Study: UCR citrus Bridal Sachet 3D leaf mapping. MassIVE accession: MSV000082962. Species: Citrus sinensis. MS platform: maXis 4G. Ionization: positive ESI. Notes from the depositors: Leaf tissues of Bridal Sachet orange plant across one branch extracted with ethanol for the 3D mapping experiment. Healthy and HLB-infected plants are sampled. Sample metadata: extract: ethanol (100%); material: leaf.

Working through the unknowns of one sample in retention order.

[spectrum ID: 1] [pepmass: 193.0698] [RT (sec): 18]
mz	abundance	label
193.0700	423	precursor
190.0336	78
175.0769	58
175.0512	78
174.0393	58
165.0732	216
159.0080	46
157.0495	495	C7H9O4+
147.0636	999	C6H11O4+
139.0385	245	C7H7O3+
131.0287	43
129.1636	107
129.0559	435
123.0011	46
121.0261	184
116.0704	121
112.0495	124
111.0438	432	C6H7O2+
111.0256	112
101.0220	72	C4H5O3+
97.0255	66
96.0517	69
95.0494	369	C6H7O+
93.0342	95	C6H5O+
85.0265	72
83.0446	58
-> C7H13O6+; most likely C7H12O6 as [M+H]+. No structure assigned. A better scan would help confirm this.
Chance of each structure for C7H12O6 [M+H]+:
- Quinic acid, O=C(O)C1(O)CC(O)C(O)C(O)C1 0.31
- 2-epi-5-epi-valiolone, O=C1CC(O)(CO)C(O)C(O)C1O 0.04
- other 0.65

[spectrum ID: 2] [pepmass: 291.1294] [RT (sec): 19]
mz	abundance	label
291.1300	999	precursor
281.0717	13
274.1031	15	C10H16N3O6+
256.0868	35
249.1096	19	C9H17N2O6+
246.1241	12
245.0698	13
238.0795	31	C10H12N3O4+
234.9890	16
232.0821	56	C9H14NO6+
231.0961	40	C9H15N2O5+
228.0975	52	C9H14N3O4+
215.0746	14	C7H11N4O4+
214.0830	18
211.0823	12	C8H11N4O3+
210.0915	13
191.0358	13
189.0804	16
187.1024	16
186.0805	15
176.1243	24
175.1179	136	C6H15N4O2+
168.0654	20	C8H10NO3+
158.0943	21
140.0789	15
134.0455	25	C4H8NO4+
132.0636	13
130.0936	15
128.0434	28
127.0382	17	C6H7O3+
124.0906	14
116.0835	14
115.0864	25	C5H11N2O+
112.0870	47	C5H10N3+
98.0612	13	C5H8NO+
95.0575	30
-> [M+H]+ of C10H18N4O6; a weak lead is N2-(3-Carboxy-2-hydroxy-1-oxopropyl)arginine, N=C(N)NCCCC(NC(=O)C(O)CC(=O)O)C(=O)O or something close to it. Class: Carboxylic acids and derivatives.
Chance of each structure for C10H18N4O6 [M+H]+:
- Argininosuccinic acid, N=C(NCCCC(N)C(=O)O)NC(CC(=O)O)C(=O)O 0.30
- NC(N)=NCCCC(NC(CC(=O)O)C(=O)O)C(=O)O 0.14
- N=C(N)NCCCC(NC(=O)CC(O)C(=O)O)C(=O)O 0.13
- N2-(3-Carboxy-2-hydroxy-1-oxopropyl)arginine, N=C(N)NCCCC(NC(=O)C(O)CC(=O)O)C(=O)O 0.12
- NC(N)=NCCCC(N)C(=O)OC(CC(=O)O)C(=O)O 0.03
- other 0.28

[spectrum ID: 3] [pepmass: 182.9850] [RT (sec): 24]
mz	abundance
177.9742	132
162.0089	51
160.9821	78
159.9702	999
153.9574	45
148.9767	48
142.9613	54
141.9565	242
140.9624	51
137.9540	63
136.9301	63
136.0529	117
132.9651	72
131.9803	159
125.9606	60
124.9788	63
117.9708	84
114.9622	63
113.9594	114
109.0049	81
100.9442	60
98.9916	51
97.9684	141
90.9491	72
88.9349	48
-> Reads as inorganic or metal-containing ion. A better scan would help confirm this.
